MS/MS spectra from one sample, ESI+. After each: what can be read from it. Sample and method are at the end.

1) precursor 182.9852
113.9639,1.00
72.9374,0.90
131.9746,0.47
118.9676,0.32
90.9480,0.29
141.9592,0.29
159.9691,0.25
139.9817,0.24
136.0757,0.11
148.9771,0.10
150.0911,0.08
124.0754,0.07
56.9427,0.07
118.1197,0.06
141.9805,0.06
Likely inorganic or metal-containing ion. (p = 0.80). Retention 33 s.

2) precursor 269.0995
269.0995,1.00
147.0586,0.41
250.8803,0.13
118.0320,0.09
Tentative composition C11H18NaO6+. Another ion of the same compound would help confirm this. Retention 33 s.

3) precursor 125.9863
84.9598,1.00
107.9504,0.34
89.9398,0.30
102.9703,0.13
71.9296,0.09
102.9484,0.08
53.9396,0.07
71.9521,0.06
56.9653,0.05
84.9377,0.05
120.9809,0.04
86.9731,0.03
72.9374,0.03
Likely inorganic or metal-containing ion. (p = 0.80). Retention 34 s.

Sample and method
Organism: Mus musculus
Mass spectrometer: Q Exactive
Study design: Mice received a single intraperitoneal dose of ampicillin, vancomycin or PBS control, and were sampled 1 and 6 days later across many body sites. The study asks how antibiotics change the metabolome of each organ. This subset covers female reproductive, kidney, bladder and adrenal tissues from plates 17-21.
Run details: extract: methanol-water (1:1); method: C18 reverse phase, positive ESI, Q Exactive; sex: female
Project: ABX 3D Mouse Plates 17-21
